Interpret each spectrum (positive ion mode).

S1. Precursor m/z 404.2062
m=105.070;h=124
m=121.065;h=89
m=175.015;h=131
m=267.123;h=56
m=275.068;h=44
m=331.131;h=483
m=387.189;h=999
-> Fragment formulas: 267.123 C14H19O5+, 121.065 C8H9O+, 105.070 C8H9+. Ion formula probably C22H30NO6+. Much of the strong signal is not assigned to this ion. Elutes at 0.6 min.

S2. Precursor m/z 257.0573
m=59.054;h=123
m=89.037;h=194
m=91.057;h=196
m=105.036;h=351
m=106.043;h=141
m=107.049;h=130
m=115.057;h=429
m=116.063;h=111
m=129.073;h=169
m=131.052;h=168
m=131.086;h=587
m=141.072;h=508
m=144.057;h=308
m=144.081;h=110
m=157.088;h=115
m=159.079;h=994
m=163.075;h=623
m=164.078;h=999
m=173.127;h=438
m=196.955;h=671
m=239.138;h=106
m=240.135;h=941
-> Low-mass fragments fit 131.086 C10H11+. Elutes at 0.4 min.

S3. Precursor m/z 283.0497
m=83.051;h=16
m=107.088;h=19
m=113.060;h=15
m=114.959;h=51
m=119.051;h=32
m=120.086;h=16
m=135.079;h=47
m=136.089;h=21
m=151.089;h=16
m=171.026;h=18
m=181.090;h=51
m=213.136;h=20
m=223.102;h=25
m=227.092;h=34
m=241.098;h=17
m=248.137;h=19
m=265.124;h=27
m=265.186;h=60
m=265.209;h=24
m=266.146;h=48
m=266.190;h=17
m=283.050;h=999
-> No confident match or formula. Elutes at 0.5 min.

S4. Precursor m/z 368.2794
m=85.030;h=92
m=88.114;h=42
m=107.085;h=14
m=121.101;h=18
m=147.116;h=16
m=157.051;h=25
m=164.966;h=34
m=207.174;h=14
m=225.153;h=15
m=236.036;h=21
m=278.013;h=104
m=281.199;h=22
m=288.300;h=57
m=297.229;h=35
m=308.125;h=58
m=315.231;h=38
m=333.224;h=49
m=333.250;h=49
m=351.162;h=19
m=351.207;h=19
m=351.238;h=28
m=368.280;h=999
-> Assigned ions: 147.116 C11H15+, 121.101 C9H13+, 107.085 C8H11+. Ion formula probably C21H38NO4+. Elutes at 0.6 min.

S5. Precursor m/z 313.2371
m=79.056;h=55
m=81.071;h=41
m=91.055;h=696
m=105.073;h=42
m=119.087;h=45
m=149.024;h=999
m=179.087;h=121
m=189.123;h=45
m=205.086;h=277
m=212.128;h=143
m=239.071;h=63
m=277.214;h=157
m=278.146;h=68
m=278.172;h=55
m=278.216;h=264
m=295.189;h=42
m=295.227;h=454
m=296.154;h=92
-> Mass differences fit H2O to 295.227. Ion formula probably C18H33O4+. Another ion of the same compound would help confirm this. Elutes at 0.5 min.

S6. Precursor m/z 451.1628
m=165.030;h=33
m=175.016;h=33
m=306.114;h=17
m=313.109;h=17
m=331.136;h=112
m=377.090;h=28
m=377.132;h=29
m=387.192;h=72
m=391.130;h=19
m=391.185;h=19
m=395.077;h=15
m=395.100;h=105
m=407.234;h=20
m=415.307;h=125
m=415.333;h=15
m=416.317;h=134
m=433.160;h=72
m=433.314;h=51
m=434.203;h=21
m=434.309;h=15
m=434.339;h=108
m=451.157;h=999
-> Mass differences fit C4H8 to 395.100. Elutes at 0.5 min.

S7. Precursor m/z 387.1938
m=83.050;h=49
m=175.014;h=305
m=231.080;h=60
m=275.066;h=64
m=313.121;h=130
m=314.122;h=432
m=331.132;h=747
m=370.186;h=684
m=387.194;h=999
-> Mass differences fit C4H8 to 331.132. Low-mass fragments fit 83.050 C5H7O+. Elutes at 0.8 min.

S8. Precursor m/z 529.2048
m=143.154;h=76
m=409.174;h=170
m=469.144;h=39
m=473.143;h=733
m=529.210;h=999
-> Mass differences fit C4H8 to 473.143. Formula candidates: C27H30N4NaO6+, score 0.09. Elutes at 0.8 min.

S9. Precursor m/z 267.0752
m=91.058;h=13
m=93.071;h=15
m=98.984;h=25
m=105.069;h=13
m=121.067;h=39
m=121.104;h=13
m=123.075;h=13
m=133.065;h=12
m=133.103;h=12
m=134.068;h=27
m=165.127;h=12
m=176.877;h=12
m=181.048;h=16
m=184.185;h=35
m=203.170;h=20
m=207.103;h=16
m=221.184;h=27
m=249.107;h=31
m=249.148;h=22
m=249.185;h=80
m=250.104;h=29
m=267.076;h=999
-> Low-mass fragments fit 105.069 C8H9+. Elutes at 0.4 min.

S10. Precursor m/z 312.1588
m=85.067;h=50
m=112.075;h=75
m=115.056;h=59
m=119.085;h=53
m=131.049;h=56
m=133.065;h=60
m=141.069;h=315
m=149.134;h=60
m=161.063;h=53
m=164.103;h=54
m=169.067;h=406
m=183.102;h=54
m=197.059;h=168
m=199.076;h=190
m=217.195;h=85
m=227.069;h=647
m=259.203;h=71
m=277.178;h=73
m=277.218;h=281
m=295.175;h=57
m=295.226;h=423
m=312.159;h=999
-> Composition C19H22NO3+; not identified further. A better scan would help confirm this. Elutes at 0.8 min.

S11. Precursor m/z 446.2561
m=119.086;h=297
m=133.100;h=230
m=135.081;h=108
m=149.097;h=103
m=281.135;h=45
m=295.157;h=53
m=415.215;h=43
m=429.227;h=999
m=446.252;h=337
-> Low-mass fragments fit 149.097 C10H13O+, 135.081 C9H11O+, 119.086 C9H11+. Elutes at 0.8 min.

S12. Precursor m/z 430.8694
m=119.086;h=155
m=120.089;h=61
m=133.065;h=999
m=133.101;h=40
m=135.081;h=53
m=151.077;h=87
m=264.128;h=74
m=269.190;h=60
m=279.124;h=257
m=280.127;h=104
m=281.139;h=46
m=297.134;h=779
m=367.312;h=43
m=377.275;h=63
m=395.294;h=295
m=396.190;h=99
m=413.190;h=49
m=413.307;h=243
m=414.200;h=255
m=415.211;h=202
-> Low-mass fragments fit 151.077 C9H11O2+, 135.081 C9H11O+, 119.086 C9H11+. Elutes at 0.7 min.

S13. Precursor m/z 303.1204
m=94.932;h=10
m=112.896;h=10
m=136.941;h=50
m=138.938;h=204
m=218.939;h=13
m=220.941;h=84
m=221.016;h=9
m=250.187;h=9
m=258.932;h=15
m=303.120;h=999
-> Ion formula probably C15H20NaO5+. Another ion of the same compound would help confirm this. Elutes at 0.4 min.

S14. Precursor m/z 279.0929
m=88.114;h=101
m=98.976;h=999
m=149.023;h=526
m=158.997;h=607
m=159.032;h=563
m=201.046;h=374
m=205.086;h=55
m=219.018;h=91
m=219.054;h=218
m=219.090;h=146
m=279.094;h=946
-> Mass differences fit C6H6 to 201.046. Composition C18H16OP+; not identified further. Much of the strong signal is not assigned to this ion. Elutes at 0.1 min.

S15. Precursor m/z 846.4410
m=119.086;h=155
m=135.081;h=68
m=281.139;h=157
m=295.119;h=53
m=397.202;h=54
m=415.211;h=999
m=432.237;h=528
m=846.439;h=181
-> Low-mass fragments fit 135.081 C9H11O+, 119.086 C9H11+. Elutes at 0.6 min.

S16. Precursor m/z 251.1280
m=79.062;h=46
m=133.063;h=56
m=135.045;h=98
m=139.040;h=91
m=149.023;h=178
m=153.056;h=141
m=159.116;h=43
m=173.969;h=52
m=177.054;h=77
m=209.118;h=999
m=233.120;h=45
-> Mass differences fit C2H2O to 209.118. Composition C14H19O4+; not identified further. A better scan would help confirm this. Confidence 0.90. Elutes at 0.5 min.
Chance of each structure: 30% CCCCCc1oc(CCC(=O)O)c(C(=O)O)c1C as [M+H-H2O]+ | 5% (5-formyl-2-pentoxyphenyl) acetate, CCCCCOc1ccc(C=O)cc1OC(C)=O as [M+H]+ | 4% [4,5-dimethoxy-2-(2-methylprop-1-enyl)phenyl] acetate, COc1cc(C=C(C)C)c(OC(C)=O)cc1OC as [M+H]+ | 61% not listed

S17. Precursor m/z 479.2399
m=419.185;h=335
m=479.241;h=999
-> Ion formula probably C27H36NaO6+. A better scan would help confirm this. Confidence 0.86. Elutes at 1.0 min.

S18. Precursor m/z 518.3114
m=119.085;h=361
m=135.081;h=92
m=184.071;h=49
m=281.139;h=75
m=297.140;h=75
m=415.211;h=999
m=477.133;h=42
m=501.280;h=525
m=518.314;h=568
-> Low-mass fragments fit 135.081 C9H11O+, 119.085 C9H11+. Elutes at 0.8 min.

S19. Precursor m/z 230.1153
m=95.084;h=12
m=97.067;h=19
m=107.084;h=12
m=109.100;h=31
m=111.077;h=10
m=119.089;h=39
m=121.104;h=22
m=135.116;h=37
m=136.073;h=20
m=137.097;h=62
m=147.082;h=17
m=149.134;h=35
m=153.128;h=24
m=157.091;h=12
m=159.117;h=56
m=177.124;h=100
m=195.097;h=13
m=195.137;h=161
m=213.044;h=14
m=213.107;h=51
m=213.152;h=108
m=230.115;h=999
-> Low-mass fragments fit 159.117 C12H15+, 153.128 C10H17O+, 137.097 C9H13O+. Elutes at 0.4 min.

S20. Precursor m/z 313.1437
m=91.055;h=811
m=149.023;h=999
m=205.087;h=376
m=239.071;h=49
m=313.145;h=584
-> Peaks explained: 205.087 C12H13O3+, 149.023 C8H5O3+, 91.055 C7H7+. Likely Benzyl butyl phthalate, CCCCOC(=O)c1ccccc1C(=O)OCc1ccccc1 or a close isomer (C19H20O4, [M+H]+). Class: Benzene and substituted derivatives. Confidence 0.81. Elutes at 0.2 min.
Chance of each structure for C19H20O4 [M+H]+: 45% Benzyl butyl phthalate, CCCCOC(=O)c1ccccc1C(=O)OCc1ccccc1 | 55% not listed

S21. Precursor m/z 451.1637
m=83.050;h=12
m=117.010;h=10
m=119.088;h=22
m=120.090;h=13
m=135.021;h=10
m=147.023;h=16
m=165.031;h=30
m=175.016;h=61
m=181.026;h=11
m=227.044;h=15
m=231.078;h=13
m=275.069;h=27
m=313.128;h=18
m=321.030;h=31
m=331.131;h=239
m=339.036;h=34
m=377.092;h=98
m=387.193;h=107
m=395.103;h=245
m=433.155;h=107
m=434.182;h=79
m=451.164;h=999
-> Mass differences fit H2O to 433.155, C4H8 to 395.103. Low-mass fragments fit 83.050 C5H7O+. Formula candidates: C21H28N2O7P+, score 0.27. Elutes at 0.9 min.

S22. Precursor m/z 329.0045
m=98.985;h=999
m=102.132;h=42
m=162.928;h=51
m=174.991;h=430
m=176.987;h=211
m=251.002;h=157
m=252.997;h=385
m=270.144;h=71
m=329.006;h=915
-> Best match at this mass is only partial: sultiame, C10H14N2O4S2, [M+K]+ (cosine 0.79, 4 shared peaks). Elutes at 0.1 min.

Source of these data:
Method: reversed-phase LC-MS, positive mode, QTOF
Run type: pooled QC
Title: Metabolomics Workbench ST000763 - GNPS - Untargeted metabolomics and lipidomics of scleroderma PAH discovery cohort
